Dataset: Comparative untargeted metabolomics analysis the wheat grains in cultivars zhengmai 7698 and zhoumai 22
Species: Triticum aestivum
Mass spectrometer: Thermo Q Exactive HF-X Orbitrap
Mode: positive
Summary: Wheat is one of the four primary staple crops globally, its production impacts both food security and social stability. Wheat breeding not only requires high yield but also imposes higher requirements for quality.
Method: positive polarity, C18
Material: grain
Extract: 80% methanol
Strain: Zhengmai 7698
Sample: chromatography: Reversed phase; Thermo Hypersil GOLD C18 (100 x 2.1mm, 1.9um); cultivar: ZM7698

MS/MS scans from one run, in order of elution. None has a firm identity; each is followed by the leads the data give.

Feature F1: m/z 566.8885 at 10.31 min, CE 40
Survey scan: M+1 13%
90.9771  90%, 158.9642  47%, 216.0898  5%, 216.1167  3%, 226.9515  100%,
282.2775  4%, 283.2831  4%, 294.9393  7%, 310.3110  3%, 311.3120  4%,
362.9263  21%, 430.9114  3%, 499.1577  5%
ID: Likely inorganic or metal-containing ion.

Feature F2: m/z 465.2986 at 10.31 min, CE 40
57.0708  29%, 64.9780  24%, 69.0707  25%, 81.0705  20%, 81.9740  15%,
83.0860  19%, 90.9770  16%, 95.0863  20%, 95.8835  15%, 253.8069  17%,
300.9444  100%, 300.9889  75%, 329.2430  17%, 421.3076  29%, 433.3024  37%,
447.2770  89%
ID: Fragments with one fitting formula: 95.0863 C7H11+, 83.0860 C6H11+, 81.0705 C6H9+, 69.0707 C5H9+, 57.0708 C4H9+. The spectrum may be mixed.

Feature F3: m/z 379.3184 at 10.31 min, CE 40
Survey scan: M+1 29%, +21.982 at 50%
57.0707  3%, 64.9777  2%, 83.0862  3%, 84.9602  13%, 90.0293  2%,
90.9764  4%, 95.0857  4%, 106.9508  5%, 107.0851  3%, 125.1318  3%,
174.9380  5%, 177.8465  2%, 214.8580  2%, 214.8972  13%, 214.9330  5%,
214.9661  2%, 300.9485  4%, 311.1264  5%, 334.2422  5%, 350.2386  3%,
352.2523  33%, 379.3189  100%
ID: Fragments with one fitting formula: 107.0851 C8H11+, 95.0857 C7H11+, 83.0862 C6H11+, 57.0707 C4H9+.

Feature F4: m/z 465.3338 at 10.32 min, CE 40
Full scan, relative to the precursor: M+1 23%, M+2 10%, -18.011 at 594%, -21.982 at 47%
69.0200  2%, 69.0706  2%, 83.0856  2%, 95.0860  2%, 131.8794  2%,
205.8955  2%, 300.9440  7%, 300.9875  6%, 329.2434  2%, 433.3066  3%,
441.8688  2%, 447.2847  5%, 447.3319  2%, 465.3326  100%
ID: Ion formula probably C29H46NaO3+. Another ion of the same compound would help confirm this.

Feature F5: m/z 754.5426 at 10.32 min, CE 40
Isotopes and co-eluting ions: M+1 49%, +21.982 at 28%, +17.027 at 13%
79.1081  1%, 81.0703  1%, 86.0970  11% C5H12N+, 95.0859  2%, 104.1065  2%,
125.0003  8% C2H6O4P+, 146.9815  3%, 181.8671  1%, 184.0734  52% C5H15NO4P+, 300.9573  4%,
500.3226  3%, 537.4319  1%, 754.5443  100% precursor
ID: Tentatively the lipid PC 34:4 (C42H76NO8P, [M+H]+).

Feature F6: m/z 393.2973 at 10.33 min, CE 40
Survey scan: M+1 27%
55.0550  1% C4H7+, 67.0548  1% C5H7+, 69.0704  1% C5H9+, 81.0705  2% C6H9+, 83.0860  1% C6H11+,
93.0700  1% C7H9+, 95.0858  1% C7H11+, 105.0698  1% C8H9+, 107.0858  1% C8H11+, 109.1012  1% C8H13+,
119.0855  1% C9H11+, 121.1011  1% C9H13+, 131.0863  1% C10H11+, 133.1013  1% C10H13+, 135.1168  1% C10H15+,
145.1011  1% C11H13+, 147.1168  1% C11H15+, 157.1018  1% C12H13+, 159.1171  1% C12H15+, 161.1331  1% C12H17+,
199.1489  1% C15H19+, 213.1641  1% C16H21+, 255.2089  1%, 268.1817  1%, 281.1729  1% C14H26NaO4+,
300.9496  2%, 325.2111  5%, 393.2970  100% precursor
ID: Likely formula C22H42O4 ([M+Na]+, ion C22H42NaO4+). Class: Fatty Acyls. This scan alone may not settle the call.
Possible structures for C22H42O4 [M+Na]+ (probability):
  Dioctyl adipate, CCCCCCCCOC(=O)CCCCC(=O)OCCCCCCCC: 18%
  Di(2-ethylhexyl) adipate, CCCCC(CC)COC(=O)CCCCC(=O)OCC(CC)CCCC: 5%
  bis(6-methylheptyl) hexanedioate, CC(C)CCCCCOC(=O)CCCCC(=O)OCCCCCC(C)C: 3%
  not listed: 74%

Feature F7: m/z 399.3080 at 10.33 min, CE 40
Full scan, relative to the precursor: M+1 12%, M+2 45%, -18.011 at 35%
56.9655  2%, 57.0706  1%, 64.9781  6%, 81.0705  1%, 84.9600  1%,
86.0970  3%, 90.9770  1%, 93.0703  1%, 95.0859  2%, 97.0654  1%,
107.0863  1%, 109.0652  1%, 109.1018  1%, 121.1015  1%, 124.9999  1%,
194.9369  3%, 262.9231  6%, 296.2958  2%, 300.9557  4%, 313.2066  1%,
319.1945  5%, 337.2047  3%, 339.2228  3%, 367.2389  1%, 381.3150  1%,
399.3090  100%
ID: Fragments with one fitting formula: 121.1015 C9H13+, 109.1018 C8H13+, 109.0652 C7H9O+, 107.0863 C8H11+, 97.0654 C6H9O+, 95.0859 C7H11+, 93.0703 C7H9+, 86.0970 C5H12N+, 81.0705 C6H9+, 57.0706 C4H9+.

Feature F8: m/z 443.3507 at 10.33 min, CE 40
57.0707  8% C4H9+, 62.9823  16%, 67.0547  10% C5H7+, 69.0705  16% C5H9+, 79.0551  12% C6H7+,
81.0702  35% C6H9+, 83.0856  9% C6H11+, 90.9770  25%, 93.0701  16% C7H9+, 95.0858  34% C7H11+,
97.0653  70% C6H9O+, 107.0489  11% C7H7O+, 107.0857  15% C8H11+, 109.0654  60% C7H9O+, 109.1015  20% C8H13+,
119.0855  11% C9H11+, 121.1013  11% C9H13+, 123.0813  11% C8H11O+, 133.1009  16% C10H13+, 135.1173  9% C10H15+,
145.1012  11% C11H13+, 154.9770  8%, 213.8992  100%, 213.9253  35%, 300.9692  39%,
302.8716  8%, 303.6777  8%, 348.1063  9%
ID: Ion formula probably C29H47O3+. Class: Steroids and steroid derivatives. The spectrum may be mixed.
Possible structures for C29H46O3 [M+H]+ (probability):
  Testosterone decanoate, CCCCCCCCCC(=O)OC1CCC2C3CCC4=CC(=O)CCC4(C)C3CCC12C: 25%
  CCC(CCC(C)C1CCC2C3CCC4=CC(=O)CCC4(C)C3CCC12C)C(C)C(=O)O: 11%
  CC(C)CCCCCCC(=O)OC1CCC2C3CCC4=CC(=O)CCC4(C)C3CCC12C: 7%
  CCCCCCCC(C)C(=O)OC1CCC2C3CCC4=CC(=O)CCC4(C)C3CCC12C: 7%
  CCCCCCC(C)CC(=O)OC1CCC2C3CCC4=CC(=O)CCC4(C)C3CCC12C: 6%
  not listed: 44%

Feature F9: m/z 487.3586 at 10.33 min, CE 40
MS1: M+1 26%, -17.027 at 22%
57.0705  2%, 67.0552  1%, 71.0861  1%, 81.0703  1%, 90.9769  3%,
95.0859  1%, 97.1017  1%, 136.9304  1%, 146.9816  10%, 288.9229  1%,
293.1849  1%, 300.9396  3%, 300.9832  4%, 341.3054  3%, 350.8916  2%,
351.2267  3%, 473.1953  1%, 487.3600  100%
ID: Fragments with one fitting formula: 97.1017 C7H13+, 95.0859 C7H11+, 81.0703 C6H9+, 71.0861 C5H11+, 67.0552 C5H7+, 57.0705 C4H9+.

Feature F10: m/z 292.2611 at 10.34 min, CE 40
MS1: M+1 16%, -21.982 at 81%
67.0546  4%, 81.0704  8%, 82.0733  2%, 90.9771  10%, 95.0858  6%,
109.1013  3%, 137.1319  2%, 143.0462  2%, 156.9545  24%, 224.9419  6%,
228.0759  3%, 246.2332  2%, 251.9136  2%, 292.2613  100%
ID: The ion is C17H35NNaO+. Another ion of the same compound would help confirm this.

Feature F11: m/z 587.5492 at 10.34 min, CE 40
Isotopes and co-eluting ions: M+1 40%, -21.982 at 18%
55.0550  1% C4H7+, 57.0705  1% C4H9+, 67.0550  1% C5H7+, 79.0548  1% C6H7+, 81.0704  1% C6H9+,
95.0857  1% C7H11+, 215.1638  3%, 215.1889  1%, 300.9740  1%, 301.2118  1%,
317.1990  1%, 587.5492  100% precursor
ID: Likely formula C36H72N2O2 ([M+Na]+, ion C36H72N2NaO2+). Another ion of the same compound would help confirm this.

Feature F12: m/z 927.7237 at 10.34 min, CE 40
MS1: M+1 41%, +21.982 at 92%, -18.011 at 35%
67.0550  4% C5H7+, 69.0707  2% C5H9+, 71.0860  2% C5H11+, 79.0548  3% C6H7+, 81.0704  3% C6H9+,
91.0548  2% C7H7+, 95.0859  5% C7H11+, 103.0758  3% C5H11O2+, 103.0830  3%, 107.0856  2% C8H11+,
109.1012  3% C8H13+, 121.8352  1%, 133.1587  1%, 144.1390  2%, 189.9460  2%,
300.9583  6%, 345.2845  2%, 353.2317  6%, 486.9194  2%, 647.4823  2%,
671.4876  3% C39H68NaO7+, 923.1287  2%, 927.7267  100% precursor
ID: Ion formula probably C55H100NaO9+.

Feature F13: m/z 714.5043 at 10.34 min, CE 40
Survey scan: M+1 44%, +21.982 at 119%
55.0549  15% C4H7+, 67.0550  19% C5H7+, 69.0706  13% C5H9+, 79.0547  13% C6H7+, 81.0704  26% C6H9+,
86.0969  28% C5H12N+, 93.0697  8% C7H9+, 95.0860  20% C7H11+, 104.1071  7% C5H14NO+, 107.0856  8% C8H11+,
125.0000  23% C2H6O4P+, 184.0735  96% C5H15NO4P+, 257.8807  8%, 267.2505  7%, 300.9371  16%,
300.9857  13%, 301.2120  42%, 321.3558  7%, 433.2323  16%, 437.1867  8%,
573.4879  100% C37H65O4+, 574.4949  12% C33H69NO4P+, 579.4318  9%, 647.4204  20%, 710.6306  9%
ID: Ion formula probably C39H73NO8P+. Class: Glycerophospholipids.

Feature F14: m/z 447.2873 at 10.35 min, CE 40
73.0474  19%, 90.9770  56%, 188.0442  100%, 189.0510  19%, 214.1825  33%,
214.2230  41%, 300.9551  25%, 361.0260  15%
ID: The ion is C28H40NaO3+. Another ion of the same compound would help confirm this. The spectrum may be mixed.

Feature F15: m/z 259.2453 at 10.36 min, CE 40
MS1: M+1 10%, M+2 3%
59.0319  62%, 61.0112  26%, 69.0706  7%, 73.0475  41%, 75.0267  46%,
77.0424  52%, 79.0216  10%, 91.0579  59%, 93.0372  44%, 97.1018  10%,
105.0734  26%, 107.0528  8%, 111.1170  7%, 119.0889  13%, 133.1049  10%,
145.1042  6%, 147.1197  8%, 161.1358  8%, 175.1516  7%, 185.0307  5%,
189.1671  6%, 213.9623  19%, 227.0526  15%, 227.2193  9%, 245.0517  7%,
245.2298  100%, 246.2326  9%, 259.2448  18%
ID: Unassigned.

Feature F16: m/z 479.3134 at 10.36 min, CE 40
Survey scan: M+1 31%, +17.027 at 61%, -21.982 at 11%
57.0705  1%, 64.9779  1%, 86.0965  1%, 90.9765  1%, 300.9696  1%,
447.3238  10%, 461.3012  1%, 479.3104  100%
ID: Ranked ion formulas (unconfirmed): C26H43N2O6+ 0.20. Fragments with one fitting formula: 86.0965 C5H12N+, 57.0705 C4H9+.

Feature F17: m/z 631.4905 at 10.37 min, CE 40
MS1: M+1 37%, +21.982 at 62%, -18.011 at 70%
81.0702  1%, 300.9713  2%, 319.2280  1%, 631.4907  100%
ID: The ion is C37H68NaO6+. This scan alone may not settle the call.

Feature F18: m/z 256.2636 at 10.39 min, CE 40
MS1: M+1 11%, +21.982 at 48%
55.0550  2% C4H7+, 57.0706  7% C4H9+, 62.9823  1%, 69.0705  2% C5H9+, 70.0657  1% C4H8N+,
71.0862  2% C5H11+, 74.0607  2% C3H8NO+, 81.0705  1% C6H9+, 83.0858  1% C6H11+, 84.0813  1% C5H10N+,
88.0761  9% C4H10NO+, 95.0857  1% C7H11+, 97.0651  2% C6H9O+, 100.0757  1% C5H10NO+, 102.0916  6% C5H12NO+,
109.0648  1%, 116.1071  2% C6H14NO+, 130.1225  1% C7H16NO+, 145.1010  1%, 161.1328  1%,
243.1105  11%, 256.2632  100% precursor
ID: Likely Palmitamide, CCCCCCCCCCCCCCCC(N)=O or a close isomer (C16H33NO, [M+H]+). Class: Fatty Acyls.
Possible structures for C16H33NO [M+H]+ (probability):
  Palmitamide, CCCCCCCCCCCCCCCC(N)=O: 84%
  not listed: 16%

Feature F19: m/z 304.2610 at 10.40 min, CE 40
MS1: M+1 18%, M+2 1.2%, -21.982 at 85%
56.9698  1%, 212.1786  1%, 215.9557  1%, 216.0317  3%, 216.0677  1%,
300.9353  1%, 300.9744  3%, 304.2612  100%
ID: Ion formula probably C18H35NNaO+. May be an in-source fragment.
